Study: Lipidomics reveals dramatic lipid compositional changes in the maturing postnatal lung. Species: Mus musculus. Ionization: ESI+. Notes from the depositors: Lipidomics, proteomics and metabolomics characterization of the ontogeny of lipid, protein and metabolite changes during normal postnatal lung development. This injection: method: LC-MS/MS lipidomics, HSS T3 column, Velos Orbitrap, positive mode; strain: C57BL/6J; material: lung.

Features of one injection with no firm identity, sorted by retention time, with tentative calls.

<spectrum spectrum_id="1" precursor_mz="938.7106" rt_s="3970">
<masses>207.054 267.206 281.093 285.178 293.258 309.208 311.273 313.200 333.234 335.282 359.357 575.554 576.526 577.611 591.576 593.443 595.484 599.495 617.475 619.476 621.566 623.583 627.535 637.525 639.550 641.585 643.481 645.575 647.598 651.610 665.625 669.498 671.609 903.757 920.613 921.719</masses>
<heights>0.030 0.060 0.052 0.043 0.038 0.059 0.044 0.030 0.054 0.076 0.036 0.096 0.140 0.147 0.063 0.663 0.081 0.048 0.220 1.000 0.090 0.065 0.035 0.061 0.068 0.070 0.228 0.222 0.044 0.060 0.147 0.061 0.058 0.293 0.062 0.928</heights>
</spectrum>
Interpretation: Best ion formula, uncertain: C61H96NO6+. A better scan would help confirm this.

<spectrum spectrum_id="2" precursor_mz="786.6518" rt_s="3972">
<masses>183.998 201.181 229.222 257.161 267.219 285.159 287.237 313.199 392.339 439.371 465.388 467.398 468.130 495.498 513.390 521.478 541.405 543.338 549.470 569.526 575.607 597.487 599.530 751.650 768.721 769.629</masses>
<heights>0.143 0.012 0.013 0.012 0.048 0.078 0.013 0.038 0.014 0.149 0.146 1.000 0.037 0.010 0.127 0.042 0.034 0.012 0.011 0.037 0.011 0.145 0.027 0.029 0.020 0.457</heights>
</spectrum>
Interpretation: Best ion formula, uncertain: C49H88NO6+.

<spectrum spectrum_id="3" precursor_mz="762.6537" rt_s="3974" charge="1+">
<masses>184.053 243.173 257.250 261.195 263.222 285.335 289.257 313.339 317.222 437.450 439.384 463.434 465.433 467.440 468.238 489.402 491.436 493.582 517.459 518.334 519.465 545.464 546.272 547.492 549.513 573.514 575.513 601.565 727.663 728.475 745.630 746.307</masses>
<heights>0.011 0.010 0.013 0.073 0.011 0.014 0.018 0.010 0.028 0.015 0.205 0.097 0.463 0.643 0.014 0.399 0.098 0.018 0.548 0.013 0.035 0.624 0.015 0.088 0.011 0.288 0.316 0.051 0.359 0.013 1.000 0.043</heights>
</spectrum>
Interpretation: Best ion formula, uncertain: C47H88NO6+.

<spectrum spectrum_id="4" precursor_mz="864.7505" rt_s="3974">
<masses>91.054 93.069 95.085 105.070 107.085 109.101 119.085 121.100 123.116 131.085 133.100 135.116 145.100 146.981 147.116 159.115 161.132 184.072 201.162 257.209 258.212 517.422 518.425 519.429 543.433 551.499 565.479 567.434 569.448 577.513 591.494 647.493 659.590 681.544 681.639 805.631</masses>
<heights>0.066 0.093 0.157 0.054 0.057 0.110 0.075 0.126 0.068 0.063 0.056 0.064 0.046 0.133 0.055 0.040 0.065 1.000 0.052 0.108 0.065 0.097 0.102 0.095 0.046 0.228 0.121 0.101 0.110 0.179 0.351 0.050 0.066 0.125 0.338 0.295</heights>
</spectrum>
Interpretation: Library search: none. No confident formula. Low-mass fragments fit 161.132 C12H17+, 147.116 C11H15+, 135.116 C10H15+, 133.100 C10H13+, 131.085 C10H11+, 123.116 C9H15+, 121.100 C9H13+, 119.085 C9H11+, 109.101 C8H13+, 107.085 C8H11+, 105.070 C8H9+, 95.085 C7H11+, 93.069 C7H9+, 91.054 C7H7+.

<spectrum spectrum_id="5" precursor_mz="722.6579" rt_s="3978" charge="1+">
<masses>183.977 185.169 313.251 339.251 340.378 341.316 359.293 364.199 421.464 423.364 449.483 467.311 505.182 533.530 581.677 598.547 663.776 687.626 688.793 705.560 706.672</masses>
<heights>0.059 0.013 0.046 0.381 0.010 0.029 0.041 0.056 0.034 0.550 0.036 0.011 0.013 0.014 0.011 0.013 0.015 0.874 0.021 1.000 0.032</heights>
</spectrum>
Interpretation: Best ion formula, uncertain: C45H88NO5+. Some main peaks are unassigned, so the spectrum may be mixed.

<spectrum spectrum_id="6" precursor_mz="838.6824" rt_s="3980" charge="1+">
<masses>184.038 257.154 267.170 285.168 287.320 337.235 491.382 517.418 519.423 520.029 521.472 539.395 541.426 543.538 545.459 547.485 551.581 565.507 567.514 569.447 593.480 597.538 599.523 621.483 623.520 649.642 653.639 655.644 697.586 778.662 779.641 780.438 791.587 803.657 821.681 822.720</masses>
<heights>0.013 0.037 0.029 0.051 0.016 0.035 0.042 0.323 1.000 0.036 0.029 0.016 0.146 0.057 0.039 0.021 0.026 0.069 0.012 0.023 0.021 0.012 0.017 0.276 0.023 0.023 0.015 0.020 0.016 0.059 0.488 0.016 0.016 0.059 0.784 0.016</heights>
<assignment>"" "" "" "C15H25O5+" "" "" "" "" "C32H57NO4+•" "" "" "" "" "" "" "" "" "" "" "" "" "" "" "C41H65O4+" "" "" "" "" "" "C51H88NO4+ loss of C2H4O2" "C50H85NO5+•" "" "" "" "C53H91NO5+•" ""</assignment>
</spectrum>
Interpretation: Best ion formula, uncertain: C53H92NO6+. Class: Glycerolipids.

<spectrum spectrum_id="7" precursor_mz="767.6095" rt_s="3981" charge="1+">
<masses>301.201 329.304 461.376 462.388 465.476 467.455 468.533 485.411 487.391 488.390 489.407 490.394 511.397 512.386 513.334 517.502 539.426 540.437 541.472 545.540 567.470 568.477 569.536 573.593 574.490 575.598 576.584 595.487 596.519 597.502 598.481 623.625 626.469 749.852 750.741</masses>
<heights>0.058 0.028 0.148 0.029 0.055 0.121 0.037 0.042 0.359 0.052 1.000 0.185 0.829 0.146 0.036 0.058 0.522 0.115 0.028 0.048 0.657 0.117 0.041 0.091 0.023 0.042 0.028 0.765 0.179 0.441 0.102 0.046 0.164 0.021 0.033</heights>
<assignment>"" "" "" "" "" "" "" "" "" "" "" "" "C30H55O6+" "" "" "" "" "" "" "" "C36H64NaO3+" "C36H65NaO3+•" "" "" "" "" "" "" "" "" "" "" "" "" ""</assignment>
</spectrum>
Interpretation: Best ion formula, uncertain: C47H84NaO6+. Class: Glycerolipids. Another ion of the same compound would help confirm this.

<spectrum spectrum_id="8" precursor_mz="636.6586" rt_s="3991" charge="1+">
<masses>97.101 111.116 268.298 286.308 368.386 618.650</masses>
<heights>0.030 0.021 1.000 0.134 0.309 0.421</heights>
<assignment>"" "" "C18H38N+" "C18H40NO+" "C24H50NO+" "C42H84NO+ loss of H2O"</assignment>
</spectrum>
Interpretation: Tentatively N-[(2S,3R)-3-hydroxyoctadecan-2-yl]tetracosanamide, CCCCCCCCCCCCCCCCCCCCCCCC(=O)NC(C)C(O)CCCCCCCCCCCCCCC or a related isomer (C42H85NO2, [M+H]+).
Ranked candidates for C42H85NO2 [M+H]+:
N-[(2S,3R)-3-hydroxyoctadecan-2-yl]tetracosanamide, CCCCCCCCCCCCCCCCCCCCCCCC(=O)NC(C)C(O)CCCCCCCCCCCCCCC (0.53)
N-(1-hydroxyoctadecan-2-yl)tetracosanamide, CCCCCCCCCCCCCCCCCCCCCCCC(=O)NC(CO)CCCCCCCCCCCCCCCC (0.05)
none of these (0.42)

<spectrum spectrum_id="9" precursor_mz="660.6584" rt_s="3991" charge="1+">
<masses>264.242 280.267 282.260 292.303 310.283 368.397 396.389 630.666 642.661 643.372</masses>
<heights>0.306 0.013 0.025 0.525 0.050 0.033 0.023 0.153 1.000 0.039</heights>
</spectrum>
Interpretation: Best ion formula, uncertain: C44H86NO2+. A better scan would help confirm this. Some main peaks are unassigned, so the spectrum may be mixed.

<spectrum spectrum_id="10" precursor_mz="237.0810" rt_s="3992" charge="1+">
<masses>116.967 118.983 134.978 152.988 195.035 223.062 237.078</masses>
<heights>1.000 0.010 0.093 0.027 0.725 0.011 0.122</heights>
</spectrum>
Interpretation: Likely calcium adduct ion: CaC8H21O3S+.

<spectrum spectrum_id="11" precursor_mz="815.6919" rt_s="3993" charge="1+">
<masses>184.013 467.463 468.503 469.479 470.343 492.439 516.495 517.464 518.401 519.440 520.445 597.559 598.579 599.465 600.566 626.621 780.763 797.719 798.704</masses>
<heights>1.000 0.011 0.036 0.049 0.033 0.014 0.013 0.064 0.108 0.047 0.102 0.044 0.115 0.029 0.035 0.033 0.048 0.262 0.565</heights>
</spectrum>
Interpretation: Best ion formula, uncertain: C47H96N2O6P+. A better scan would help confirm this.

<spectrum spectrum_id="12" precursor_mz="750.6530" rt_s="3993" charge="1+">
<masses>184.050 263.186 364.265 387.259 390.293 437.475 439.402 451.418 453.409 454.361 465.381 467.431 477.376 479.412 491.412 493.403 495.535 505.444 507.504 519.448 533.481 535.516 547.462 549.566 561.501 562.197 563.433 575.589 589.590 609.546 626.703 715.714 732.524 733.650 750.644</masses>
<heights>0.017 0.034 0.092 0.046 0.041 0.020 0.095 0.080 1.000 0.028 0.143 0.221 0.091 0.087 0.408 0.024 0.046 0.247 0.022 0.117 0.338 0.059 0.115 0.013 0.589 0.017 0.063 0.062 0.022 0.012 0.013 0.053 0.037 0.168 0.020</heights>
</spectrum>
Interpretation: The ion is C46H88NO6+. A better scan would help confirm this.

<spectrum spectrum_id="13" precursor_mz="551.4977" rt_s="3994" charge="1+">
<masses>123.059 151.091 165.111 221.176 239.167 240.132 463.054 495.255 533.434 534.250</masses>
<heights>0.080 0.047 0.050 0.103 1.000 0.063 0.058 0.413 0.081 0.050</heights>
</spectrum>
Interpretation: The ion is C35H67O4+. A better scan would help confirm this.

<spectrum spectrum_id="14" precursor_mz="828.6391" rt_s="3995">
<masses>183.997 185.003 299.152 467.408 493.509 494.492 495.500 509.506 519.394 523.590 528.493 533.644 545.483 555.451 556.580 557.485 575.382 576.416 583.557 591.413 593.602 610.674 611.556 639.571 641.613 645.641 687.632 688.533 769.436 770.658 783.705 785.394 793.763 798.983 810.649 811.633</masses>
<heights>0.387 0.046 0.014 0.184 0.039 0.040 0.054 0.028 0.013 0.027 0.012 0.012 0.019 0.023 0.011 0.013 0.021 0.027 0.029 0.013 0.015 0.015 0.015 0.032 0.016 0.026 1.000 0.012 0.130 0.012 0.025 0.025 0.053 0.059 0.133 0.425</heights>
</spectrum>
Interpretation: Best ion formula, uncertain: C47H91NO8P+.

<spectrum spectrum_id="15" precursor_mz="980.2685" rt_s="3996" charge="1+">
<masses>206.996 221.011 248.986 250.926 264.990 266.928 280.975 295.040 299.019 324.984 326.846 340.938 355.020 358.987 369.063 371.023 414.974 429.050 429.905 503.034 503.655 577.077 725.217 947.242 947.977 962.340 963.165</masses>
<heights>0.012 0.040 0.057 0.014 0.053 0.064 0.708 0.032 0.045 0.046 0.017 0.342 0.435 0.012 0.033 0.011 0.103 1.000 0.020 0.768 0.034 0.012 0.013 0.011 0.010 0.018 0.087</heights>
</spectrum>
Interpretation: Reads as siloxane background ion. A better scan would help confirm this.

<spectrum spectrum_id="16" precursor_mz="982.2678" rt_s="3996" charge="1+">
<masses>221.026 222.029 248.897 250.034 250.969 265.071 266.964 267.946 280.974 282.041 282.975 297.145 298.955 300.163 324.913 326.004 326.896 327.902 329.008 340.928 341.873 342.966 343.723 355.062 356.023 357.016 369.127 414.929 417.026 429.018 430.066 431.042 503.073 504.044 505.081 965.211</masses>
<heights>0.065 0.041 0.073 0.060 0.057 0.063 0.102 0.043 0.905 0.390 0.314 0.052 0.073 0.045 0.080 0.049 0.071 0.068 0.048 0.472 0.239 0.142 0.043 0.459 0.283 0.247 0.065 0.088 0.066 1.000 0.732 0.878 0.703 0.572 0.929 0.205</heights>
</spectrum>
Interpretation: Reads as siloxane background ion. A better scan would help confirm this.
